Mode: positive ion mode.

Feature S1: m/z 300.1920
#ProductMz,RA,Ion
70.0655,100,C4H8N+
72.0811,33,C4H10N+
81.0338,21,C5H5O+
84.0446,14,C4H6NO+
84.0810,72,C5H10N+
86.0966,77,C5H12N+
89.0598,17,
112.0759,30,C6H10NO+
116.0709,57,C5H10NO2+
140.0711,35,C7H10NO2+
141.1026,46,C7H13N2O+
169.0973,24,C8H13N2O2+
229.1550,55,C11H21N2O3+ (C3H5NO lost)
254.1135,19,
Result: Ion C14H26N3O4+, likely [M+H]+ of C14H25N3O4; structure open. Confidence 0.77. Observed at 79 s.
Possible structures for C14H25N3O4 [M+H]+ (probability): Ala-Pro-Ile, CCC(C)C(NC(=O)C1CCCN1C(=O)C(C)N)C(=O)O 21%; Ala-Ile-Pro, CCC(C)C(NC(=O)C(C)N)C(=O)N1CCCC1C(=O)O 8%; Leu-Ala-Pro, CC(C)CC(N)C(=O)NC(C)C(=O)N1CCCC1C(=O)O 4%; Ile-Ala-Pro, CCC(C)C(N)C(=O)NC(C)C(=O)N1CCCC1C(=O)O 3%; other 64%

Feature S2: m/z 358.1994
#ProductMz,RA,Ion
70.0655,86,C4H8N+
72.0812,24,C4H10N+
81.0337,22,C5H5O+
84.0446,19,C4H6NO+
84.0810,36,C5H10N+
86.0966,100,C5H12N+
116.0709,36,C5H10NO2+
130.0868,15,C6H12NO2+
132.1024,38,C6H14NO2+
143.1182,13,C7H15N2O+
181.0975,35,C9H13N2O2+
197.1293,11,C10H17N2O2+
209.0925,30,C10H13N2O3+
215.1391,16,C10H19N2O3+
Result: [M+H]+ of C16H27N3O6; a weak lead is Ile-Glu-Pro, CCC(C)C(N)C(=O)NC(CCC(=O)O)C(=O)N1CCCC1C(=O)O or something close to it. A better scan would help confirm this. Confidence 0.51. Observed at 87 s.
Possible structures for C16H27N3O6 [M+H]+ (probability): Ile-Glu-Pro, CCC(C)C(N)C(=O)NC(CCC(=O)O)C(=O)N1CCCC1C(=O)O 21%; Leu-Glu-Pro, CC(C)CC(N)C(=O)NC(CCC(=O)O)C(=O)N1CCCC1C(=O)O 6%; other 73%

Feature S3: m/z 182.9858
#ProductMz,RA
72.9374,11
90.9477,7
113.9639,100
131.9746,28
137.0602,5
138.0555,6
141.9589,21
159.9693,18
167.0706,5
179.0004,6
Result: Reads as inorganic or metal-containing ion. Confidence 0.80. Observed at 73 s.

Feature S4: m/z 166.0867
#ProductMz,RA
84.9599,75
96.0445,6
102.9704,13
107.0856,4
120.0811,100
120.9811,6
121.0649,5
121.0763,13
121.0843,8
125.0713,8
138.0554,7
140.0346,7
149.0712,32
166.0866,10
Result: Ion C9H12NO2+, likely [M+H]+ of C9H11NO2; structure open. Much of the strong signal is not assigned to this ion. Observed at 88 s.

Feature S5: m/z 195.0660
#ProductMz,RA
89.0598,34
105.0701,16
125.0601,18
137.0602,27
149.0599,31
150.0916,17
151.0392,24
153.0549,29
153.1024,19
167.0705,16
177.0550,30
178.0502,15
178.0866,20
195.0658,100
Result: Losses from the precursor: H2O to 177.0550, CO to 167.0705, C2H2O to 153.0549, CH2O2 to 149.0599. Fragments with one fitting formula: 153.0549 C8H9O3+, 125.0601 C7H9O2+, 105.0701 C8H9+, 89.0598 C4H9O2+. Commonly read as 89.0598 (polyethylene glycol unit), though other structures fit. Formula: undetermined. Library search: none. Observed at 75 s.

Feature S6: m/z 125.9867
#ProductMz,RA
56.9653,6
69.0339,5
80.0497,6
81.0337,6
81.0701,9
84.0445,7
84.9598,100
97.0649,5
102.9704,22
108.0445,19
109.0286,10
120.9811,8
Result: Likely calcium adduct ion: CaC3H4NO2+. Confidence 0.65. Observed at 73 s.

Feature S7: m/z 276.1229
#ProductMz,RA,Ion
70.0655,15,C4H8N+
81.0337,45,C5H5O+
84.0809,18,C5H10N+
86.0966,26,C5H12N+
111.0443,31,C6H7O2+
116.1073,18,
120.0810,19,C8H10N+
186.0918,26,C12H12NO+ (C3H6O3 lost)
188.0712,14,C11H10NO2+ (C4H8O2 lost)
218.0813,15,C12H12NO3+ (C3H6O lost)
230.1173,14,C14H16NO2+ (CH2O2 lost)
231.1131,12,
258.1124,15,C15H16NO3+ (H2O lost)
276.1229,100,C15H18NO4+ precursor
Result: [M+H]+ of C15H17NO4; best candidate, uncertain: O=C(O)C(Cc1ccccc1)NCc1ccc(CO)o1. Confidence 0.55. Observed at 91 s.
Possible structures for C15H17NO4 [M+H]+ (probability): O=C(O)C(Cc1ccccc1)NCc1ccc(CO)o1 55%; CC=CC=CC(=O)NC(Cc1ccc(O)cc1)C(=O)O 3%; O=C(C=CC=CCO)NC(Cc1ccccc1)C(=O)O (in silico) 3%; other 39%

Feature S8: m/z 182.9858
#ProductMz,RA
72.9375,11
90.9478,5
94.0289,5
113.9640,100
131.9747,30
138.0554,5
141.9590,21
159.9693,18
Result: Reads as inorganic or metal-containing ion. Confidence 0.80. Observed at 84 s.

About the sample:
Organism or sample type: Homo sapiens
Instrument: Q Exactive
Preparation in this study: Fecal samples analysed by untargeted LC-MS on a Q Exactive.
Run details: clinical group: inflammatory bowel disease; material: feces
Project: IBD Stool Samples Metabolomics
